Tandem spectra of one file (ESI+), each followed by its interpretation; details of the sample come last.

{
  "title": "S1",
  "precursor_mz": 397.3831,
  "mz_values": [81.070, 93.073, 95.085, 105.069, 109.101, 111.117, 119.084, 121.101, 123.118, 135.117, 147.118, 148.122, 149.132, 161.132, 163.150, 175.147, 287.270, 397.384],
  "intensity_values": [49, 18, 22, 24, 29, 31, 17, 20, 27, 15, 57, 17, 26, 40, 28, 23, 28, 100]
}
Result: Ion formula probably C29H49+. Observed at 8.0 min.

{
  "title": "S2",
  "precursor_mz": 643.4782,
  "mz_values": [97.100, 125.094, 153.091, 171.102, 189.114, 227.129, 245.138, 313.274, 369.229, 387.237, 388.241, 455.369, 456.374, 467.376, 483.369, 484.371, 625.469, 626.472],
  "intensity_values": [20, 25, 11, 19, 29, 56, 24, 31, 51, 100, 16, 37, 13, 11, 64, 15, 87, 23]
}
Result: Ion formula probably C36H67O9+. A better scan would help confirm this. Observed at 8.0 min.

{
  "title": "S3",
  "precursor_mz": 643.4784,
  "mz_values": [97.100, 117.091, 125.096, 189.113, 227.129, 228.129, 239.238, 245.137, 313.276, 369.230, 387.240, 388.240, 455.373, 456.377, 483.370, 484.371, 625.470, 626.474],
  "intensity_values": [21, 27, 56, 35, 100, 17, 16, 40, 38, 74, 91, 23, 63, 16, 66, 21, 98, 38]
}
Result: Ion formula probably C36H67O9+. A better scan would help confirm this. Observed at 8.0 min.

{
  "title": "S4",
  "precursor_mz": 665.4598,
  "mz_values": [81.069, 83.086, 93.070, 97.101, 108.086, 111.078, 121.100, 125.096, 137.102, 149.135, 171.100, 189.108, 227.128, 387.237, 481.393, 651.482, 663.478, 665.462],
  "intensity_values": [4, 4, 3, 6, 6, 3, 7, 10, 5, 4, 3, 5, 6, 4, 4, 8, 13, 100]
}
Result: Ion formula C36H66NaO9+; adduct and structure open. Another ion of the same compound would help confirm this. Observed at 8.0 min.

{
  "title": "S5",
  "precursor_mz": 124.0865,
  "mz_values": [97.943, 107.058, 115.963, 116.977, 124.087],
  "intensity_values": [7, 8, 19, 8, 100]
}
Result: Ion formula C6H10N3+; adduct and structure open. A better scan would help confirm this. Observed at 8.0 min.

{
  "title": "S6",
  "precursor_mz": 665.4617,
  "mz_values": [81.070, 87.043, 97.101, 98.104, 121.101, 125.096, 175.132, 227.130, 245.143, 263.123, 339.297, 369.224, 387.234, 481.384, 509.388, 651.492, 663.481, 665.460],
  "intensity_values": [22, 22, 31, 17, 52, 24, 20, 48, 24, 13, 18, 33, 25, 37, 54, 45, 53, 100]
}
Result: Ion formula probably C36H66NaO9+. Another ion of the same compound would help confirm this. Observed at 8.0 min.

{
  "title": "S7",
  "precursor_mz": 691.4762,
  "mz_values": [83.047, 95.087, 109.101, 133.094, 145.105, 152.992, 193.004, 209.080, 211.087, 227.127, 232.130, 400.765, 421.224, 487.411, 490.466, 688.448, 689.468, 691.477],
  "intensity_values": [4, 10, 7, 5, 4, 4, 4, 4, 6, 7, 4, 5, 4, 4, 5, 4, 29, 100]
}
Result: Low-mass fragments fit 109.101 C8H13+. Formula: undetermined. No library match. Observed at 8.0 min.

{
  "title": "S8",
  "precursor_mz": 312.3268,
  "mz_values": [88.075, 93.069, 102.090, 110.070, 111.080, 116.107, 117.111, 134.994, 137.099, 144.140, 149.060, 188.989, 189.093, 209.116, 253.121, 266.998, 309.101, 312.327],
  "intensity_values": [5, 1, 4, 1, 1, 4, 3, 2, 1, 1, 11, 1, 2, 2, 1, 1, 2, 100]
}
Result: Ion formula C20H42NO+; adduct and structure open. A better scan would help confirm this. Observed at 8.1 min.

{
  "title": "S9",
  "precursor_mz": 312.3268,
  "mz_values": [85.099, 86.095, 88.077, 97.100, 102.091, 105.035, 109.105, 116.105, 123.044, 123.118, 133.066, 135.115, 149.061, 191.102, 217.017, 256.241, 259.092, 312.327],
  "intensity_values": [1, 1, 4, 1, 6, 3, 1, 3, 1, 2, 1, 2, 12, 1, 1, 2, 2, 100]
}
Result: Ion formula C20H42NO+; adduct and structure open. A better scan would help confirm this. Observed at 8.1 min.

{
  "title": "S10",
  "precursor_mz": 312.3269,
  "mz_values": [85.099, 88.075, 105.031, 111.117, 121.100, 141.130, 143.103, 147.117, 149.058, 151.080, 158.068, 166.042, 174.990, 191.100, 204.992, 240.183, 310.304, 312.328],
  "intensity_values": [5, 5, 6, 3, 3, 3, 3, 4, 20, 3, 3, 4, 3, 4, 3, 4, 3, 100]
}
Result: Low-mass fragments fit 111.117 C8H15+, 88.075 C4H10NO+. Formula: undetermined. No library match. Observed at 8.1 min.

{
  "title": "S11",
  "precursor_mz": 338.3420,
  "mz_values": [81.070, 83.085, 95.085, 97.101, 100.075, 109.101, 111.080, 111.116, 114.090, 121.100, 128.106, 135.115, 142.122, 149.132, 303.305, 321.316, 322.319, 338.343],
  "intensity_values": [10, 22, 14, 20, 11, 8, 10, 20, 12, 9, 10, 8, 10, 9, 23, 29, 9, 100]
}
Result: Ion formula C22H44NO+; adduct and structure open. Class: Fatty Acyls. Estimated probability 1.00. Observed at 8.2 min.
Peaks:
81.070 C6H9+
83.085 C6H11+
95.085 C7H11+
97.101 C7H13+
100.075 C5H10NO+
109.101 C8H13+
111.080 C7H11O+
111.116 C8H15+
114.090 C6H12NO+
121.100 C9H13+
128.106 C7H14NO+
142.122 C8H16NO+
149.132 C11H17+
338.343 C22H44NO+ precursor

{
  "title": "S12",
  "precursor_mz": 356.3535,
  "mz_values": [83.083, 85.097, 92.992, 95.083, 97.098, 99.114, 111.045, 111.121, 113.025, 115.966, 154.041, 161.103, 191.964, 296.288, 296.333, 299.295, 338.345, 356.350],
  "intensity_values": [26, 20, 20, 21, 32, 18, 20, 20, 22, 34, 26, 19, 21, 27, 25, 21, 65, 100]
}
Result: Ion formula probably C22H46NO2+. A better scan would help confirm this. Some main peaks are unassigned, so the spectrum may be mixed. Observed at 8.2 min.

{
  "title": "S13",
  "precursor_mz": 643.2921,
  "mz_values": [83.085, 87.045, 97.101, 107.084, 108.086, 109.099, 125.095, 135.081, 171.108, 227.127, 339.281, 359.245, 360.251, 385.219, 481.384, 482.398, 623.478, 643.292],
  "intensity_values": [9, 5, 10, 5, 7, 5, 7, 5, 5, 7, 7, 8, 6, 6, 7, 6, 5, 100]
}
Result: Ion formula C33H50NaO7P2+; adduct and structure open. Another ion of the same compound would help confirm this. Observed at 8.2 min.

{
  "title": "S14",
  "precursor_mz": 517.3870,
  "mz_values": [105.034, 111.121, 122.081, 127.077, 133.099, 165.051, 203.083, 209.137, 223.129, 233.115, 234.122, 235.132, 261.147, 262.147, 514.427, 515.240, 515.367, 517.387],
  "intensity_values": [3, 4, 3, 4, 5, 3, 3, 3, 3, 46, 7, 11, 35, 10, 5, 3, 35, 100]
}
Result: Low-mass fragments fit 122.081 C4H12NO3+. Formula: undetermined. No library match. Observed at 8.2 min.

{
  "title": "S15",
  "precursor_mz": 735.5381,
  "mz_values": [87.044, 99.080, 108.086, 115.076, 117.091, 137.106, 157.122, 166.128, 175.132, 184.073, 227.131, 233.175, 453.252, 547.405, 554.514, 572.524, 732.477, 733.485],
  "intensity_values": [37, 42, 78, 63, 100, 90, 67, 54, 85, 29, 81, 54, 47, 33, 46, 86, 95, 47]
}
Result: Low-mass fragments fit 157.122 C9H17O2+, 117.091 C6H13O2+, 99.080 C6H11O+, 87.044 C4H7O2+. Formula: undetermined. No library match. Observed at 8.2 min.

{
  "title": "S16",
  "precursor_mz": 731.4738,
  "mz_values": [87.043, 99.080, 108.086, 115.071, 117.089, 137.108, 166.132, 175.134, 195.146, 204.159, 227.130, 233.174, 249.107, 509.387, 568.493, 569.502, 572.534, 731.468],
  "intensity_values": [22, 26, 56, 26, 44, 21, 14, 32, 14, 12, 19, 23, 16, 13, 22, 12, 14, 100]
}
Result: Low-mass fragments fit 99.080 C6H11O+, 87.043 C4H7O2+. Formula: undetermined. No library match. Observed at 8.2 min.

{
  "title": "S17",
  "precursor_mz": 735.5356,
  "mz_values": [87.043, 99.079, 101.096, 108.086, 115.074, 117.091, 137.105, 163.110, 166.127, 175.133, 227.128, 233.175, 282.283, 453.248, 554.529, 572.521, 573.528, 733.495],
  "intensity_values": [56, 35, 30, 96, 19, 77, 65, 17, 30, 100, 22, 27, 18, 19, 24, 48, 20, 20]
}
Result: Low-mass fragments fit 117.091 C6H13O2+, 101.096 C6H13O+, 87.043 C4H7O2+. Formula: undetermined. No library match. Observed at 8.3 min.

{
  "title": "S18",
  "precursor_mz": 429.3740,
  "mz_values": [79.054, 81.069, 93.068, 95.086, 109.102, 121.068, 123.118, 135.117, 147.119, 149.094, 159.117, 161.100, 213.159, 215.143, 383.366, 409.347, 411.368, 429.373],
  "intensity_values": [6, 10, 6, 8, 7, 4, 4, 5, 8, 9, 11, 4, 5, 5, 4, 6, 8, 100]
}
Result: Ion formula probably C29H49O2+. Observed at 8.3 min.

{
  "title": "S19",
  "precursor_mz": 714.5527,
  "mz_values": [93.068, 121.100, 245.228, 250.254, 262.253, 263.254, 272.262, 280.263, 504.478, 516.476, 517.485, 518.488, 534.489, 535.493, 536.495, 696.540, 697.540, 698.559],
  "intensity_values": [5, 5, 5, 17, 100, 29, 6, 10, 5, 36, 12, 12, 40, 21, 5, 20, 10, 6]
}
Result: Ion formula C40H76NO9+; adduct and structure open. Observed at 8.3 min.

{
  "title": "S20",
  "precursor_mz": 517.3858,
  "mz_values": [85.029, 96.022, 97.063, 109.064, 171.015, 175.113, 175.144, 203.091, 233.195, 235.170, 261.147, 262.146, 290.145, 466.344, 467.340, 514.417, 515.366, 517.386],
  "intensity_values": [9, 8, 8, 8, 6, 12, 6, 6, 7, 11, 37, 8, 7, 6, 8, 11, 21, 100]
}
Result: Low-mass fragments fit 85.029 C4H5O2+. Formula: undetermined. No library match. Observed at 8.3 min.

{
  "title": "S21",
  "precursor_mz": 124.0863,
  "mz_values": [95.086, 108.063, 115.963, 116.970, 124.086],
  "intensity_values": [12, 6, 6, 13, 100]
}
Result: Reads as inorganic or metal-containing ion. A better scan would help confirm this. Estimated probability 0.70. Observed at 8.3 min.

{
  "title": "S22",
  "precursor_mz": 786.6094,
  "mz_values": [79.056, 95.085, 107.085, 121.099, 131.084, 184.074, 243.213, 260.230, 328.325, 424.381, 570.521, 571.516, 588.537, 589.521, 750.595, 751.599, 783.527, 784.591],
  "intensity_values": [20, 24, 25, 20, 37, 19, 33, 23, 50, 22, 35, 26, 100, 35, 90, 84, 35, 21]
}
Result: Low-mass fragments fit 107.085 C8H11+, 95.085 C7H11+. Formula: undetermined. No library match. Observed at 8.3 min.

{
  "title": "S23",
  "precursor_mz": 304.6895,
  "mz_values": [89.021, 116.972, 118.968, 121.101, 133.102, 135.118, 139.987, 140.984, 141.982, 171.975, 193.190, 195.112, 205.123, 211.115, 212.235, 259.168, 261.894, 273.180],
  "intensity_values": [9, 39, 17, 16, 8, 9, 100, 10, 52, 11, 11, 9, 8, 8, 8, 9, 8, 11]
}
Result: Formula: undetermined. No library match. Observed at 8.3 min.

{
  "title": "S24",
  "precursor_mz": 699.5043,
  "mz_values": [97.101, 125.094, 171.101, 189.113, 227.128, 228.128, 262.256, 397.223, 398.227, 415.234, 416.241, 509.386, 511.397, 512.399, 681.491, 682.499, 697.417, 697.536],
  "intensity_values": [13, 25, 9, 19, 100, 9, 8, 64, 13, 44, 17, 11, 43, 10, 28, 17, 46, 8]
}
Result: Likely formula C39H70O10 ([M+H]+, ion C39H71O10+). Estimated probability 0.83. Observed at 8.4 min.
Peaks:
97.101 C7H13+
171.101 C9H15O3+
227.128 C12H19O4+
397.223 C21H33O7+
416.241 C21H36O8+•
511.397 C30H55O6+
681.491 C39H69O9+ loss of H2O
682.499 C39H70O9+•

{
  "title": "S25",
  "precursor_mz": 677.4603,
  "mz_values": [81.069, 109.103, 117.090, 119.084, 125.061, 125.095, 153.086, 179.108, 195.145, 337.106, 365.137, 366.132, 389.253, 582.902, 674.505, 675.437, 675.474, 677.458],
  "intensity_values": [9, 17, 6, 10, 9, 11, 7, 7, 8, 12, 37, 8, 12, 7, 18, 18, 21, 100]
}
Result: Low-mass fragments fit 125.095 C8H13O+, 81.069 C6H9+. Formula: undetermined. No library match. Observed at 8.4 min.

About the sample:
Source: Homo sapiens
Mass spectrometer: maXis
Study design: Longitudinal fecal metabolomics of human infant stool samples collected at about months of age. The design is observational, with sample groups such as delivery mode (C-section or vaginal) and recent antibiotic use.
Clinical group: born by C-section
Extract: 90% EtOH
Material: stool
Treatment: antibiotic use within <1 month
Project: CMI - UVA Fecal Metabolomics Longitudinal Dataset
